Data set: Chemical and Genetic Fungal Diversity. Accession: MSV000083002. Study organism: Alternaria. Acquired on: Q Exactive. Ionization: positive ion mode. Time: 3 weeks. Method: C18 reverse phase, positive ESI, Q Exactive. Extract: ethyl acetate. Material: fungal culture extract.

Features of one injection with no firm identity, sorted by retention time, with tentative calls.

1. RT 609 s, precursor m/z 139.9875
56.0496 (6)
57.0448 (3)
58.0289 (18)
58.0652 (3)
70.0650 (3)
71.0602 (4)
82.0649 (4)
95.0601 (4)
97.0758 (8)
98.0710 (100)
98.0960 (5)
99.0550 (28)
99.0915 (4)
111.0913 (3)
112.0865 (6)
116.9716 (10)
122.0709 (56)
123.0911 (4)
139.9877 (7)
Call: No formula scored well. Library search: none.

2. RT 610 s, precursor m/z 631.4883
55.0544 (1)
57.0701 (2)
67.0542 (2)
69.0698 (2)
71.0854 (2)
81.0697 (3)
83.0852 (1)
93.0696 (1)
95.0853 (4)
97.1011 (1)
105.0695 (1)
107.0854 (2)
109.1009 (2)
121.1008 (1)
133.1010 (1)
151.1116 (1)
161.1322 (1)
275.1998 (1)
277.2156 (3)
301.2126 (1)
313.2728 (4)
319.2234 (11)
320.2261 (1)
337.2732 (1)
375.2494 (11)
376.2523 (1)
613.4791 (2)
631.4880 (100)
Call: Best ion formula, uncertain: C37H68NaO6+.
Peak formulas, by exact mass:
  55.0544 = C4H7+
  57.0701 = C4H9+
  67.0542 = C5H7+
  69.0698 = C5H9+
  71.0854 = C5H11+
  81.0697 = C6H9+
  83.0852 = C6H11+
  93.0696 = C7H9+
  95.0853 = C7H11+
  97.1011 = C7H13+
  105.0695 = C8H9+
  107.0854 = C8H11+
  109.1009 = C8H13+
  121.1008 = C9H13+
  133.1010 = C10H13+
  151.1116 = C10H15O+
  161.1322 = C12H17+
  275.1998 = C18H27O2+
  277.2156 = C18H29O2+
  301.2126 = C18H30NaO2+
  313.2728 = C19H37O3+
  319.2234 = C18H32NaO3+
  337.2732 = C21H37O3+
  375.2494 = C21H36NaO4+
  613.4791 = C37H66NaO5+ (loss of H2O)
  631.4880 = precursor

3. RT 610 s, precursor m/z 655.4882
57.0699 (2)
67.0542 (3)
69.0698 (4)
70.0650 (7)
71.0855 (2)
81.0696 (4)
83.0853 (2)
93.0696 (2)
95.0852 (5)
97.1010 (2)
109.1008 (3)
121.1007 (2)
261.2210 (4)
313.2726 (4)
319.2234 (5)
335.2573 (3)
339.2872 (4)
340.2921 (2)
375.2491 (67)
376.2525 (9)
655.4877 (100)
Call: Fragments with one fitting formula: 95.0852 C7H11+, 81.0696 C6H9+, 70.0650 C4H8N+, 69.0698 C5H9+, 67.0542 C5H7+. No formula scored well. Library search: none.

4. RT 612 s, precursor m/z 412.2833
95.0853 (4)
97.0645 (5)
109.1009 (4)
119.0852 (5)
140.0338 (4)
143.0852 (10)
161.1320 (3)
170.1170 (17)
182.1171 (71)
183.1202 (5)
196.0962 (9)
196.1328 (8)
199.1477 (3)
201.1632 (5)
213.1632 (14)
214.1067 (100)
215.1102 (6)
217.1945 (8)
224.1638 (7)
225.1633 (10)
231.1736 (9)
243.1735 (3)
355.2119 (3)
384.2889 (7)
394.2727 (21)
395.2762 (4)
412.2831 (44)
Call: The ion is C26H38NO3+.
Peak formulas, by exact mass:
  95.0853 = C7H11+
  97.0645 = C6H9O+
  109.1009 = C8H13+
  119.0852 = C9H11+
  143.0852 = C11H11+
  170.1170 = C9H16NO2+
  182.1171 = C10H16NO2+
  196.0962 = C10H14NO3+
  196.1328 = C11H18NO2+
  201.1632 = C15H21+
  213.1632 = C16H21+
  217.1945 = C16H25+
  224.1638 = C13H22NO2+
  225.1633 = C17H21+
  231.1736 = C16H23O+
  384.2889 = C25H38NO2+ (loss of CO)
  394.2727 = C26H36NO2+ (loss of H2O)
  412.2831 = precursor

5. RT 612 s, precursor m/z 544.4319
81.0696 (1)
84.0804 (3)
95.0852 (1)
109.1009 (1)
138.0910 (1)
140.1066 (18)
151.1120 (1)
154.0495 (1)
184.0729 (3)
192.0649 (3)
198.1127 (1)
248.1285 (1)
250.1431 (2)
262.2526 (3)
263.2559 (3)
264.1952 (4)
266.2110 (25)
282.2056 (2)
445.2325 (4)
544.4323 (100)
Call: Likely formula C32H59NO4 ([M+Na]+, ion C32H59NNaO4+). This ion alone may not settle the call.
Peak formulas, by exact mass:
  81.0696 = C6H9+
  84.0804 = C5H10N+
  138.0910 = C8H12NO+
  140.1066 = C8H14NO+
  154.0495 = C7H8NO3+
  250.1431 = C14H20NO3+
  262.2526 = C18H32N+
  264.1952 = C16H26NO2+
  266.2110 = C16H28NO2+
  282.2056 = C16H28NO3+
  544.4323 = precursor

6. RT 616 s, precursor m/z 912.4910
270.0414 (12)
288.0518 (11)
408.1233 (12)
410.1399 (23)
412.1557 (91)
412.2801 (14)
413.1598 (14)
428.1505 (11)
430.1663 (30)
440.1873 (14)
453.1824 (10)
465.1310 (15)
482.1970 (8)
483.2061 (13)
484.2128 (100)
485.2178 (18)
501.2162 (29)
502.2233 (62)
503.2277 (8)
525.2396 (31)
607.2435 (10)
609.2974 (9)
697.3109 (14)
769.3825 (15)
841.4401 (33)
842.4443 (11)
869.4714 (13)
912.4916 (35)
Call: No formula scored well. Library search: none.

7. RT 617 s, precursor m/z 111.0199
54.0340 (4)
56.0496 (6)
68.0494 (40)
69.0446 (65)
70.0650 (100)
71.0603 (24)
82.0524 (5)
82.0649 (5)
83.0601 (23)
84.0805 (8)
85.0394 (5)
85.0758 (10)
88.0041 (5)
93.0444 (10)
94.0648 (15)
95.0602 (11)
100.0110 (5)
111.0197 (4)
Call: No formula scored well. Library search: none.

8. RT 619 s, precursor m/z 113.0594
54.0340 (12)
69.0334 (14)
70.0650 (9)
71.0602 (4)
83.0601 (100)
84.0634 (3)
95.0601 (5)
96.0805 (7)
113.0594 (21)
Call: The ion is C6H9O2+. May be an in-source fragment. Some main peaks are unassigned, so the spectrum may be mixed.

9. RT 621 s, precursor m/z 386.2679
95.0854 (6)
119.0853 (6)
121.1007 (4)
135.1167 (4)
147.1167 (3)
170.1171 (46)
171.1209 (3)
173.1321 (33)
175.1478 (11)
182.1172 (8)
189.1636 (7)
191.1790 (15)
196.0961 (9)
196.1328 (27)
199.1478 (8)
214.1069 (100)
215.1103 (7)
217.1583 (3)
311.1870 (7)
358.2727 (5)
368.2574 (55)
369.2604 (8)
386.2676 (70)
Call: Likely formula C24H35NO3 ([M+H]+, ion C24H36NO3+).
Peak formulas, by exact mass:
  95.0854 = C7H11+
  119.0853 = C9H11+
  135.1167 = C10H15+
  170.1171 = C9H16NO2+
  173.1321 = C13H17+
  175.1478 = C13H19+
  182.1172 = C10H16NO2+
  189.1636 = C14H21+
  191.1790 = C14H23+
  196.0961 = C10H14NO3+
  196.1328 = C11H18NO2+
  199.1478 = C15H19+
  358.2727 = C23H36NO2+ (loss of CO)
  368.2574 = C24H34NO2+ (loss of H2O)
  386.2676 = precursor

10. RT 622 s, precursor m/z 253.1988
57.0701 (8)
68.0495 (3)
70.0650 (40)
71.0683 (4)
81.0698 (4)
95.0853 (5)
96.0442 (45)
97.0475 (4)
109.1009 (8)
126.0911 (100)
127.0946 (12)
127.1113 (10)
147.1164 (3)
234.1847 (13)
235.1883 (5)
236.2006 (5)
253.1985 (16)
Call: The ion is C15H26NO2+. The selected precursor is its M+1 isotope peak.

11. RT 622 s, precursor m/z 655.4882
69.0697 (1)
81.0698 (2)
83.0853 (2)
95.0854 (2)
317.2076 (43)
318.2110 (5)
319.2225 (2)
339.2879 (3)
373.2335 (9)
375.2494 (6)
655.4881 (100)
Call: Best ion formula, uncertain: C39H68NaO6+.
Peak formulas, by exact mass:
  83.0853 = C6H11+
  95.0854 = C7H11+
  317.2076 = C18H30NaO3+
  319.2225 = C18H32NaO3+
  339.2879 = C21H39O3+
  373.2335 = C21H34NaO4+
  375.2494 = C21H36NaO4+
  655.4881 = precursor

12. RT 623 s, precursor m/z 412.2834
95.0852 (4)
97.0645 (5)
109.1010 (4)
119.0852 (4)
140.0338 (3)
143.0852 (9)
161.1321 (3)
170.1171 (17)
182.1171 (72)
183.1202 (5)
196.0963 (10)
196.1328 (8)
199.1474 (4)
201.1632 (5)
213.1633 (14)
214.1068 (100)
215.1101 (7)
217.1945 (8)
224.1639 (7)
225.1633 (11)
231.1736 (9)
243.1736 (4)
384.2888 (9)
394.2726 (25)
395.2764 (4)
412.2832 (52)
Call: The ion is C26H38NO3+.
Peak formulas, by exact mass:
  95.0852 = C7H11+
  97.0645 = C6H9O+
  109.1010 = C8H13+
  119.0852 = C9H11+
  143.0852 = C11H11+
  170.1171 = C9H16NO2+
  182.1171 = C10H16NO2+
  196.0963 = C10H14NO3+
  196.1328 = C11H18NO2+
  201.1632 = C15H21+
  213.1633 = C16H21+
  217.1945 = C16H25+
  224.1639 = C13H22NO2+
  225.1633 = C17H21+
  231.1736 = C16H23O+
  384.2888 = C25H38NO2+ (loss of CO)
  394.2726 = C26H36NO2+ (loss of H2O)
  412.2832 = precursor

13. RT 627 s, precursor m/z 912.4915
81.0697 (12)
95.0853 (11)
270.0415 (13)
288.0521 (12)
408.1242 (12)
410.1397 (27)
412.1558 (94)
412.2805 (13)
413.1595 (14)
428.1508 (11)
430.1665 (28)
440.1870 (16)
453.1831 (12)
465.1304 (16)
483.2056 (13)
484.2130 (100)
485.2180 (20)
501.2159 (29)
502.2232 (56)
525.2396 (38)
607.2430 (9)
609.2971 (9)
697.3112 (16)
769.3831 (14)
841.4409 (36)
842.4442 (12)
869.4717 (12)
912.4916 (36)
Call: Fragments with one fitting formula: 95.0853 C7H11+, 81.0697 C6H9+. No formula scored well. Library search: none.

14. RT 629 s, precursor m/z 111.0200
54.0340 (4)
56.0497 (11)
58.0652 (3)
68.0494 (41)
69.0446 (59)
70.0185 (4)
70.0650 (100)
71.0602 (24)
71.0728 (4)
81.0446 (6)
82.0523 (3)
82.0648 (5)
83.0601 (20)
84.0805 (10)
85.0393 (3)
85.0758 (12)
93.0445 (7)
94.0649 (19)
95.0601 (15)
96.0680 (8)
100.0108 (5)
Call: No formula scored well. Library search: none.

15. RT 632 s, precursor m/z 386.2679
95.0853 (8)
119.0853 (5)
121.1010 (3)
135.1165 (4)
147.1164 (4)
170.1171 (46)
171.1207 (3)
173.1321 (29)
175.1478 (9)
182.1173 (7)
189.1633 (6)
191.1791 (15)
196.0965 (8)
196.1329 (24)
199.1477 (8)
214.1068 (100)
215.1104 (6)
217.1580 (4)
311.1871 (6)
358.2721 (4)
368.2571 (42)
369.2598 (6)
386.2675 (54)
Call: Likely formula C24H35NO3 ([M+H]+, ion C24H36NO3+).
Peak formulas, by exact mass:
  95.0853 = C7H11+
  119.0853 = C9H11+
  147.1164 = C11H15+
  170.1171 = C9H16NO2+
  173.1321 = C13H17+
  175.1478 = C13H19+
  182.1173 = C10H16NO2+
  189.1633 = C14H21+
  191.1791 = C14H23+
  196.0965 = C10H14NO3+
  196.1329 = C11H18NO2+
  199.1477 = C15H19+
  217.1580 = C15H21O+
  368.2571 = C24H34NO2+ (loss of H2O)
  386.2675 = precursor

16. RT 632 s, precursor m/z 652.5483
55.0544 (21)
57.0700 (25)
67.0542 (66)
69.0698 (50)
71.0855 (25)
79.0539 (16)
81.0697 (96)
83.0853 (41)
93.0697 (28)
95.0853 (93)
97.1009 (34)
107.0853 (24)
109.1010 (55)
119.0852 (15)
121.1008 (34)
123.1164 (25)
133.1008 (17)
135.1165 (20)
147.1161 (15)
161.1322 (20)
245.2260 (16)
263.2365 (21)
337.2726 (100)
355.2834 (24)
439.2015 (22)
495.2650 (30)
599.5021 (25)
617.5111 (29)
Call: Best ion formula, uncertain: C39H74NO6+.
Peak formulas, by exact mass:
  55.0544 = C4H7+
  57.0700 = C4H9+
  67.0542 = C5H7+
  69.0698 = C5H9+
  71.0855 = C5H11+
  79.0539 = C6H7+
  81.0697 = C6H9+
  83.0853 = C6H11+
  93.0697 = C7H9+
  95.0853 = C7H11+
  97.1009 = C7H13+
  107.0853 = C8H11+
  109.1010 = C8H13+
  119.0852 = C9H11+
  121.1008 = C9H13+
  123.1164 = C9H15+
  133.1008 = C10H13+
  135.1165 = C10H15+
  147.1161 = C11H15+
  161.1322 = C12H17+
  245.2260 = C18H29+
  263.2365 = C18H31O+
  337.2726 = C21H37O3+
  355.2834 = C21H39O4+
  599.5021 = C39H67O4+ (loss of 2 H2O + NH3)
  617.5111 = C39H69O5+ (loss of H2O + NH3)

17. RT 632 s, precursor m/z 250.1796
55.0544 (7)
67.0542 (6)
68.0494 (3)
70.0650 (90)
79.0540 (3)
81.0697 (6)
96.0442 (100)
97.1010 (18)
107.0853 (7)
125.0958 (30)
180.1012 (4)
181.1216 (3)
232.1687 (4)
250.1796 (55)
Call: [M+H]+ of C15H23NO2; best candidate, uncertain: 1-(2,3-dihydro-1H-pyrrol-1-yl)-2-methyldec-8-ene-1,3-dione, CC=CCCCCC(=O)C(C)C(=O)N1C=CCC1.
Possible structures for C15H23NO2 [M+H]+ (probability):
  1-(2,3-dihydro-1H-pyrrol-1-yl)-2-methyldec-8-ene-1,3-dione, CC=CCCCCC(=O)C(C)C(=O)N1C=CCC1: 51%
  something else: 49%
Peak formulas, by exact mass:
  55.0544 = C4H7+
  67.0542 = C5H7+
  70.0650 = C4H8N+
  81.0697 = C6H9+
  96.0442 = C5H6NO+
  97.1010 = C7H13+
  107.0853 = C8H11+
  125.0958 = C8H13O+
  250.1796 = precursor

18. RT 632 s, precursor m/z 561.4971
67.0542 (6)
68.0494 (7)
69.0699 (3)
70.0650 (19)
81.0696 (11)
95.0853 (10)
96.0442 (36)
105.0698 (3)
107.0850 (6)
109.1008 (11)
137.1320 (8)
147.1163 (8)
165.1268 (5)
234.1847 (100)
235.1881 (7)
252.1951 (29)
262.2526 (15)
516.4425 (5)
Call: Candidate ion formulas, none certain: C35H65N2O3+ 0.74. If right, neutral C35H64N2O3, [M+H]+. Assuming C35H65N2O3+: fragments: 262.2526 C18H32N+, 252.1951 C15H26NO2+, 234.1847 C15H24NO+, 165.1268 C11H17O+, 147.1163 C11H15+, 137.1320 C10H17+, 109.1008 C8H13+, 107.0850 C8H11+, 96.0442 C5H6NO+, 95.0853 C7H11+, 81.0696 C6H9+, 70.0650 C4H8N+, 68.0494 C4H6N+, 67.0542 C5H7+. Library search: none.

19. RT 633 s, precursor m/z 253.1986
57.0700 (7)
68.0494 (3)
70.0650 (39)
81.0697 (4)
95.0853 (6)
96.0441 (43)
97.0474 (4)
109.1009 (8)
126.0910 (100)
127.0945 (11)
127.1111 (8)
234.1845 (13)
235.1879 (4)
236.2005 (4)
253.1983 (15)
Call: The ion is C15H26NO2+. The selected precursor is its M+1 isotope peak.
